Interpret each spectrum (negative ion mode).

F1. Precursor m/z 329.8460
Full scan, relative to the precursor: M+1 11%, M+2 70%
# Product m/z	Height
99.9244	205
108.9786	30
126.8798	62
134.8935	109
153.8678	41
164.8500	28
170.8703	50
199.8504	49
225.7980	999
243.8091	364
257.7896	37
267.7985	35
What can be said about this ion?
Reads as inorganic or metal-containing ion. (p = 0.80). tR 19 s. Energy setting: 25.

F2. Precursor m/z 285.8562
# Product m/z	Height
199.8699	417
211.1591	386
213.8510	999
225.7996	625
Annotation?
Reads as inorganic or metal-containing ion. (p = 0.65). tR 22 s. Energy setting: 25.

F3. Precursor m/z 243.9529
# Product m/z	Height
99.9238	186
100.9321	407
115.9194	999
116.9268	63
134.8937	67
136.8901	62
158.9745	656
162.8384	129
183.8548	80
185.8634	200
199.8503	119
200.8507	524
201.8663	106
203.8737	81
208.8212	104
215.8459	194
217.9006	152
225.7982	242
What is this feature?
Reads as inorganic or metal-containing ion. (p = 0.80) The spectrum may be mixed. tR 21 s. Energy setting: 25.

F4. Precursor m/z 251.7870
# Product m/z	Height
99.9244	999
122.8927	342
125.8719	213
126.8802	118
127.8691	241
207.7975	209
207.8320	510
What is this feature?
Reads as inorganic or metal-containing ion. (p = 0.80). tR 20 s. Energy setting: 25.

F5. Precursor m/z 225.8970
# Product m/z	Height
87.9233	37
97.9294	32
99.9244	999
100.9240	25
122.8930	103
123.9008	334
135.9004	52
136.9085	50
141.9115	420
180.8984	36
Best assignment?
Reads as inorganic or metal-containing ion. (p = 0.80). tR 19 s. Energy setting: 25.

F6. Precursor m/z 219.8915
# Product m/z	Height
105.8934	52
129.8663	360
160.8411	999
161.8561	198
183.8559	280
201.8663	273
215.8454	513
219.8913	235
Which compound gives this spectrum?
Reads as inorganic or metal-containing ion. (p = 0.80) The spectrum may be mixed. tR 20 s. Energy setting: 25.

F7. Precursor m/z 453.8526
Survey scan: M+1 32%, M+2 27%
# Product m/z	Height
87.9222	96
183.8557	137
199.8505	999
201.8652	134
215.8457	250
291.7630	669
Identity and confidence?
Reads as inorganic or metal-containing ion. A better scan would help confirm this. (p = 0.78). tR 26 s. Energy setting: 25.

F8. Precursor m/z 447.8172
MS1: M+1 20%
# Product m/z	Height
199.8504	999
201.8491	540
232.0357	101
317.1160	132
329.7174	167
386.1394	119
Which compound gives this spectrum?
Reads as inorganic or metal-containing ion. (p = 0.80). tR 26 s. Energy setting: 25.

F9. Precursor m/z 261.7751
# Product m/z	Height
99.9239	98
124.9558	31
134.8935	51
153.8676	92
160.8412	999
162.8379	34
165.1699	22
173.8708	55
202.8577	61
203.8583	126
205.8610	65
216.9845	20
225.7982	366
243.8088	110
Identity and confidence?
Reads as inorganic or metal-containing ion. (p = 0.80). tR 25 s. Energy setting: 25.

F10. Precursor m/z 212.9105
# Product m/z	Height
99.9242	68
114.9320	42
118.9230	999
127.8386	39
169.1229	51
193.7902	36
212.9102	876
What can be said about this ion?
Reads as inorganic or metal-containing ion. (p = 0.65). tR 21 s. Energy setting: 25.

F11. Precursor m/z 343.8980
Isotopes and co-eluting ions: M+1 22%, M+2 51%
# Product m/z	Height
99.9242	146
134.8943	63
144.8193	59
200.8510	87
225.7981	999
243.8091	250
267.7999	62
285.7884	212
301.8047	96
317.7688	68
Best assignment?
Reads as inorganic or metal-containing ion. (p = 0.80). tR 28 s. Energy setting: 25.

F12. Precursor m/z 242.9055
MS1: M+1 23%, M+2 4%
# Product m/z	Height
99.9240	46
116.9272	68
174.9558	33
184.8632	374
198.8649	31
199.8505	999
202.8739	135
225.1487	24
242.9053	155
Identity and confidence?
Reads as inorganic or metal-containing ion. (p = 0.80). tR 23 s. Energy setting: 25.

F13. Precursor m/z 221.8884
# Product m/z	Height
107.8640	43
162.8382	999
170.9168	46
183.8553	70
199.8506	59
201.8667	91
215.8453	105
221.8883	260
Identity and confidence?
Reads as inorganic or metal-containing ion. (p = 0.80). tR 20 s. Energy setting: 25.

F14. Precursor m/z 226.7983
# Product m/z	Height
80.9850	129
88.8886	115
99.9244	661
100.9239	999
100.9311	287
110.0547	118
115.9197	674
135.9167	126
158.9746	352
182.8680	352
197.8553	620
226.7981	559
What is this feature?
Reads as inorganic or metal-containing ion. (p = 0.65) The spectrum may be mixed. tR 22 s. Energy setting: 25.

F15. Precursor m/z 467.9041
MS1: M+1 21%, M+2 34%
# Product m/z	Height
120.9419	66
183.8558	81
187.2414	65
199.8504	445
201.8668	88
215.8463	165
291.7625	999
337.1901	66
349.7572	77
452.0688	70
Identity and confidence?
Reads as inorganic or metal-containing ion. (p = 0.80). tR 25 s. Energy setting: 25.

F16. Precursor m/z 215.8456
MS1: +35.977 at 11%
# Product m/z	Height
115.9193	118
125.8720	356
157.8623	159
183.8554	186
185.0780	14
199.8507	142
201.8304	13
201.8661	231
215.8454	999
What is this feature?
Reads as inorganic or metal-containing ion. (p = 0.80). tR 23 s. Energy setting: 25.

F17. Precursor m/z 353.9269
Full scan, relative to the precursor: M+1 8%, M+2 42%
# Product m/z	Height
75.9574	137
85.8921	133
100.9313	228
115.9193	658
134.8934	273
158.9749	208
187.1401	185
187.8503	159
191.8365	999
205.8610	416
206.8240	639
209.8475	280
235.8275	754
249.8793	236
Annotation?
Reads as inorganic or metal-containing ion. (p = 0.80). tR 21 s. Energy setting: 25.

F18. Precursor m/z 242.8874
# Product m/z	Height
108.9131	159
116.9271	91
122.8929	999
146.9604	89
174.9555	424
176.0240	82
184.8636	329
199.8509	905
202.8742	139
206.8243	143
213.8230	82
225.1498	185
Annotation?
Reads as inorganic or metal-containing ion. (p = 0.80) The spectrum may be mixed. tR 18 s. Energy setting: 25.

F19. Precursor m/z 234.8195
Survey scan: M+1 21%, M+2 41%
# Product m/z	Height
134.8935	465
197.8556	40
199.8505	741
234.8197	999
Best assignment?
Reads as inorganic or metal-containing ion. (p = 0.80). tR 23 s. Energy setting: 25.

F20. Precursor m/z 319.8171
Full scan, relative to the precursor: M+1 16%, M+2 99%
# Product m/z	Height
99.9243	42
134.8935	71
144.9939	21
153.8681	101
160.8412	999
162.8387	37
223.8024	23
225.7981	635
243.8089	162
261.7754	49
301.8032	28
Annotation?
Reads as inorganic or metal-containing ion. (p = 0.80). tR 23 s. Energy setting: 25.

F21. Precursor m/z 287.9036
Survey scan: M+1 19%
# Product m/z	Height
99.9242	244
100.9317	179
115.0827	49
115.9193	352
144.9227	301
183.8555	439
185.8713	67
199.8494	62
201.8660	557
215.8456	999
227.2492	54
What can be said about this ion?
Reads as inorganic or metal-containing ion. (p = 0.80). tR 23 s. Energy setting: 25.

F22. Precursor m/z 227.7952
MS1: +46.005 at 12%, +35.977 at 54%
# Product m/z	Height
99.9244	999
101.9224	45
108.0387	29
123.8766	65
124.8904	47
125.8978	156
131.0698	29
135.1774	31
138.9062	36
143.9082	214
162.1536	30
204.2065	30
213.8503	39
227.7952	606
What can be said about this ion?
Reads as inorganic or metal-containing ion. (p = 0.80). tR 19 s. Energy setting: 25.

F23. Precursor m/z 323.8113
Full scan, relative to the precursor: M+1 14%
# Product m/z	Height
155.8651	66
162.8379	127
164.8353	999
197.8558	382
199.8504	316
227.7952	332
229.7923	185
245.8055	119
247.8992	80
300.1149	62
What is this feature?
Reads as inorganic or metal-containing ion. (p = 0.80). tR 26 s. Energy setting: 25.

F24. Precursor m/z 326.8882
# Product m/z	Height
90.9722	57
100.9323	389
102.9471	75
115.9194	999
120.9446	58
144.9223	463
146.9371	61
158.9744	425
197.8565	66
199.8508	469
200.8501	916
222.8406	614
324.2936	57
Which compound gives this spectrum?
Reads as inorganic or metal-containing ion. (p = 0.80). tR 26 s. Energy setting: 25.

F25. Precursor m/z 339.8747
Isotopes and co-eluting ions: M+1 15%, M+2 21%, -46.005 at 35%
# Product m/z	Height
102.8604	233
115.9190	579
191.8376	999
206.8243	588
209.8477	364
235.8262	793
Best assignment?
Reads as inorganic or metal-containing ion. (p = 0.80). tR 21 s. Energy setting: 25.

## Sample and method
Species: Homo sapiens
MS platform: Thermo Q Exactive Orbitrap
Sample metadata: blank injection
Genotype: control shRNA (shNC)
Strain: RCC4
Method: negative ion mode
Extract: methanol-chloroform lipid extraction
Medium: DMEM with 10% fetal bovine serum
Material: renal cancer cells
Title: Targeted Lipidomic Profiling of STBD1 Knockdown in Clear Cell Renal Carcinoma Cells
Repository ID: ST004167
